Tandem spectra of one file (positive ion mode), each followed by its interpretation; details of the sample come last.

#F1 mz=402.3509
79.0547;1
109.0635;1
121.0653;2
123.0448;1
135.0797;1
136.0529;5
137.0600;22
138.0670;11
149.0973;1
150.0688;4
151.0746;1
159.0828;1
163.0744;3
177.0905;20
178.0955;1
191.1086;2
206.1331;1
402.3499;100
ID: By mass alone: 149.0973 C10H13O+, 123.0448 C7H7O2+. It comes off at 8.5 min.

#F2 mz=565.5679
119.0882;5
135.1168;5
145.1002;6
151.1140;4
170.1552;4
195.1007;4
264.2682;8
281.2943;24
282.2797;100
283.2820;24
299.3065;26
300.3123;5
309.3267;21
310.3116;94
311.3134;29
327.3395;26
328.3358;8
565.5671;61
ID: Likely N-[2-(hexadecanoylamino)ethyl]octadecanamide, CCCCCCCCCCCCCCCCCC(=O)NCCNC(=O)CCCCCCCCCCCCCCC or a close isomer (C36H72N2O2, [M+H]+). It comes off at 8.5 min.
Peak assignments: m/z 135.1168 C10H15+ | m/z 264.2682 C18H34N+ | m/z 281.2943 C18H37N2+ | m/z 282.2797 C18H36NO+ | m/z 299.3065 C18H39N2O+ | m/z 309.3267 C20H41N2+ | m/z 310.3116 C20H40NO+ | m/z 327.3395 C20H43N2O+ | m/z 565.5671 C36H73N2O2+ precursor
Candidates for C36H72N2O2 [M+H]+, with the chance of each: N-[2-(hexadecanoylamino)ethyl]octadecanamide, CCCCCCCCCCCCCCCCCC(=O)NCCNC(=O)CCCCCCCCCCCCCCC 0.71 | other 0.29

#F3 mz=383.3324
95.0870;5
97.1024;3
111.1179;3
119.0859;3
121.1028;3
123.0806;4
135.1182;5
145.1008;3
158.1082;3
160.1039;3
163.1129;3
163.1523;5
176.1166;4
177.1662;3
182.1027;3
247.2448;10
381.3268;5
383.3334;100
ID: Tentative composition C27H43O+. This scan alone may not settle the call. It comes off at 8.6 min.

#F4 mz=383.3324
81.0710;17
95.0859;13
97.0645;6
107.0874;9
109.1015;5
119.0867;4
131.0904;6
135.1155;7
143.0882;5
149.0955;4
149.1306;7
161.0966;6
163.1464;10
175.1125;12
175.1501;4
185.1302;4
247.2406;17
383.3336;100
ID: Ion formula C27H43O+; adduct and structure open. This scan alone may not settle the call. It comes off at 8.6 min.

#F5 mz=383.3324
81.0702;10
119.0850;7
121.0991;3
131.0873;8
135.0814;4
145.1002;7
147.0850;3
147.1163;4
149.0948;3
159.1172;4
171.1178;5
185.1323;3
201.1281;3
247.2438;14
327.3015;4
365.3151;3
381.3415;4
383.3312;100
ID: Tentative composition C27H43O+. It comes off at 8.6 min.

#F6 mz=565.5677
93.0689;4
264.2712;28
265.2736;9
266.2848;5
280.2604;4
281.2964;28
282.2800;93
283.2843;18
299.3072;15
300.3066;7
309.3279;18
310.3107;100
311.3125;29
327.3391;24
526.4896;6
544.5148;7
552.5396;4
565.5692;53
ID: C36H73N2O2+; most likely C36H72N2O2 as [M+H]+. No structure assigned. It comes off at 8.6 min.
Peak assignments: m/z 266.2848 C18H36N+ | m/z 281.2964 C18H37N2+ | m/z 282.2800 C18H36NO+ | m/z 299.3072 C18H39N2O+ | m/z 309.3279 C20H41N2+ | m/z 310.3107 C20H40NO+ | m/z 327.3391 C20H43N2O+ | m/z 565.5692 C36H73N2O2+ precursor
Candidates for C36H72N2O2 [M+H]+, with the chance of each: N-[2-(hexadecanoylamino)ethyl]octadecanamide, CCCCCCCCCCCCCCCCCC(=O)NCCNC(=O)CCCCCCCCCCCCCCC 0.21 | N-[4-(hexadecanoylamino)butyl]hexadecanamide, CCCCCCCCCCCCCCCC(=O)NCCCCNC(=O)CCCCCCCCCCCCCCC 0.12 | other 0.67

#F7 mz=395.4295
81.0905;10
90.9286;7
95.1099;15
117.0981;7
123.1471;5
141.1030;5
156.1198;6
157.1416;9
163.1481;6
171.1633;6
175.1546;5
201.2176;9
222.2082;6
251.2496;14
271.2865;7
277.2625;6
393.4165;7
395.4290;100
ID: By mass alone: 163.1481 C12H19+, 141.1030 C7H13N2O+. It comes off at 8.7 min.

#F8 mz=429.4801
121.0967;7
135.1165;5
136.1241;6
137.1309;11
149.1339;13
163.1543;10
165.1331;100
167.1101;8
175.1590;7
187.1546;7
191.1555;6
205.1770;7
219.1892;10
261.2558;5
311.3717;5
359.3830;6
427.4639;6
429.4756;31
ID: By mass alone: 149.1339 C11H17+, 135.1165 C10H15+, 121.0967 C4H13N2O2+. It comes off at 8.7 min.

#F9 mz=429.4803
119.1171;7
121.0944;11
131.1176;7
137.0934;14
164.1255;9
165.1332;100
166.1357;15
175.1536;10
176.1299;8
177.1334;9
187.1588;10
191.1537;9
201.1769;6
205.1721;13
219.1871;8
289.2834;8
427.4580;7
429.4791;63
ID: By mass alone: 119.1171 C5H15N2O+. It comes off at 8.7 min.

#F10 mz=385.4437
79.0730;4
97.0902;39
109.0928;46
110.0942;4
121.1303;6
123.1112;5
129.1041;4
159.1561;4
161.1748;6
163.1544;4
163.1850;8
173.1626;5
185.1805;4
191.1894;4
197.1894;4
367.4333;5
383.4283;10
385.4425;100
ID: Neutral losses: H2O to 367.4333. It comes off at 8.7 min.

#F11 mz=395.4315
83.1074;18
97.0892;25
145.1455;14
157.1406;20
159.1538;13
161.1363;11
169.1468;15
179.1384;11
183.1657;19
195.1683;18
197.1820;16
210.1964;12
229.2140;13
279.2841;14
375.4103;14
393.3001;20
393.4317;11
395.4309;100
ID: By mass alone: 145.1455 C6H17N4+. It comes off at 8.7 min.

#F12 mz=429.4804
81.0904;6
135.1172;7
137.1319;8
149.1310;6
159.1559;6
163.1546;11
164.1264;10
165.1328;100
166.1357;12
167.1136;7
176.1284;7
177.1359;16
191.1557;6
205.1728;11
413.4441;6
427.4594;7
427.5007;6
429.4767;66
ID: By mass alone: 135.1172 C10H15+. It comes off at 8.7 min.

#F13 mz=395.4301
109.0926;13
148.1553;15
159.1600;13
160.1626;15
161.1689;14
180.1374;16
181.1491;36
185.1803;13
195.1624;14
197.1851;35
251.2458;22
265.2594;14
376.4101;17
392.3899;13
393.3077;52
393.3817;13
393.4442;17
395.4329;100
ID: By mass alone: 159.1600 C7H19N4+, 148.1553 C5H18N5+. It comes off at 8.7 min.

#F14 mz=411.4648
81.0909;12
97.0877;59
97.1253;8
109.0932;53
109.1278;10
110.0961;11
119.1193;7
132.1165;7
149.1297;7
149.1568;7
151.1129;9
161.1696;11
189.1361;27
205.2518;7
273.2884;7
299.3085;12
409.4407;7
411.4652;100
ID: By mass alone: 151.1129 C10H15O+. It comes off at 8.8 min.

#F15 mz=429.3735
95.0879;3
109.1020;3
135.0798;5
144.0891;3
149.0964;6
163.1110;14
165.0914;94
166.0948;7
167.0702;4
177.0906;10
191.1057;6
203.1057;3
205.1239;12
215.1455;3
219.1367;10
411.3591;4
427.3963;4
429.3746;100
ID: Ion formula C29H49O2+; adduct and structure open. This scan alone may not settle the call. It comes off at 8.9 min.
Peak assignments: m/z 135.0798 C9H11O+ | m/z 149.0964 C10H13O+ | m/z 165.0914 C10H13O2+ | m/z 177.0906 C11H13O2+ | m/z 205.1239 C13H17O2+ | m/z 429.3746 C29H49O2+ precursor

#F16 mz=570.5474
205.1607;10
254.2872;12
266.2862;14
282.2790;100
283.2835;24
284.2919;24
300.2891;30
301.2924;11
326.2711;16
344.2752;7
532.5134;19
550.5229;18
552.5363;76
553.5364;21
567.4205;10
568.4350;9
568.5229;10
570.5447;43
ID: C35H72NO4+; most likely C35H71NO4 as [M+H]+. No structure assigned. This scan alone may not settle the call. It comes off at 8.9 min.
Peak assignments: m/z 266.2862 C18H36N+ | m/z 282.2790 C18H36NO+ | m/z 300.2891 C18H38NO2+ | m/z 552.5363 C35H70NO3+ loss of H2O | m/z 570.5447 C35H72NO4+ precursor

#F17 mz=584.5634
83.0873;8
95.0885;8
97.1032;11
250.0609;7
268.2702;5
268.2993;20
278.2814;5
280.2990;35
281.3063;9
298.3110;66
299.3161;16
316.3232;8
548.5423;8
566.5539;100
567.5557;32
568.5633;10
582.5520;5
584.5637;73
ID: C36H74NO4+; most likely C36H73NO4 as [M+H]+. No structure assigned. This scan alone may not settle the call. It comes off at 8.9 min.
Peak assignments: m/z 268.2993 C18H38N+ | m/z 280.2990 C19H38N+ | m/z 298.3110 C19H40NO+ | m/z 316.3232 C19H42NO2+ | m/z 548.5423 C36H70NO2+ loss of 2 H2O | m/z 566.5539 C36H72NO3+ loss of H2O | m/z 584.5637 C36H74NO4+ precursor

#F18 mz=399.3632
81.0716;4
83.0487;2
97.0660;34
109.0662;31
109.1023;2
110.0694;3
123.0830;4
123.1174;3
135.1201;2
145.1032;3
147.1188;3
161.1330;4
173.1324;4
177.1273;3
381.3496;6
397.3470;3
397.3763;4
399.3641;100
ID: Ion formula C28H47O+; adduct and structure open. This scan alone may not settle the call. It comes off at 9.0 min.

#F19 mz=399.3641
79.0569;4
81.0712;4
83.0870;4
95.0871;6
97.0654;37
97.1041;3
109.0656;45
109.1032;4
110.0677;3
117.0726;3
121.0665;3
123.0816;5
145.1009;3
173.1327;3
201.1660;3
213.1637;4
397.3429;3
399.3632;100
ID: [M+H]+ of C28H46O; best candidate, uncertain: campest-4-en-3-one, CC(C)C(C)CCC(C)C1CCC2C3CCC4=CC(=O)CCC4(C)C3CCC12C. It comes off at 9.0 min.
Peak assignments: m/z 97.0654 C6H9O+ | m/z 109.0656 C7H9O+ | m/z 123.0816 C8H11O+ | m/z 145.1009 C11H13+ | m/z 173.1327 C13H17+ | m/z 213.1637 C16H21+ | m/z 399.3632 C28H47O+ precursor
Candidates for C28H46O [M+H]+, with the chance of each: campest-4-en-3-one, CC(C)C(C)CCC(C)C1CCC2C3CCC4=CC(=O)CCC4(C)C3CCC12C 0.67 | CCC(C)CCCC(C)C1CCC2C3CCC4=CC(=O)CCC4(C)C3CCC12C 0.03 | other 0.30

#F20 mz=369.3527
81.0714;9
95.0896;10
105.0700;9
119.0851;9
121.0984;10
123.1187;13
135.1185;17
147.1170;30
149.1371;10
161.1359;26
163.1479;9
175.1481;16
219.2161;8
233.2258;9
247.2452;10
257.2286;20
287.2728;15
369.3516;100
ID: Ion formula C27H45+; adduct and structure open. It comes off at 9.1 min.

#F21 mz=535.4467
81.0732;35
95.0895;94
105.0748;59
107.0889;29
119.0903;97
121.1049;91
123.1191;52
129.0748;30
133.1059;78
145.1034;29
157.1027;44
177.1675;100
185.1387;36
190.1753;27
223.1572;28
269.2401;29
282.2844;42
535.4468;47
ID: No confident match or formula. It comes off at 9.4 min.

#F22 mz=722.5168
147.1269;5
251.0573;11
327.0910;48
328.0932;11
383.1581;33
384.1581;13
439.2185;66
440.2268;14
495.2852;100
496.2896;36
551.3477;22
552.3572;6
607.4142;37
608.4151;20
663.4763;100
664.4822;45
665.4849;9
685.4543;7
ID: Formula candidates: C41H72NO9+ (score 0.12, explains 86%). It comes off at 9.4 min.

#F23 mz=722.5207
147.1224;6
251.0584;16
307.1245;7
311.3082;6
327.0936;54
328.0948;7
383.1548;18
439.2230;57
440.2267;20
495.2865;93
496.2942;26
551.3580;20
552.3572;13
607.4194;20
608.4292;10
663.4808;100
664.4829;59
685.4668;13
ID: Formula candidates: C41H72NO9+ (score 0.43, explains 88%). It comes off at 9.4 min.

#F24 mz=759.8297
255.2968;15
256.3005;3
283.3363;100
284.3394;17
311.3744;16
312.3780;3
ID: Formula candidates: C53H107O+ (score 0.10, explains 36%). It comes off at 10.0 min.

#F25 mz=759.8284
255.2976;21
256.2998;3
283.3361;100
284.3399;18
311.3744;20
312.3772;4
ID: Formula candidates: C53H107O+ (score 0.08, explains 35%). It comes off at 10.0 min.

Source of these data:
Organism or sample type: Homo sapiens
MS platform: maXis
Preparation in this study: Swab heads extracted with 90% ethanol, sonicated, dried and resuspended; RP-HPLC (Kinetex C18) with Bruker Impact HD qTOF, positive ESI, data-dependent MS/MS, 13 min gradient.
Sample: extract: 90% ethanol; method: RP C18 LC-MS/MS positive, maXis qTOF; material: feces (swab extract)
Data set: AMG 500 antibiotics 09222016
Repository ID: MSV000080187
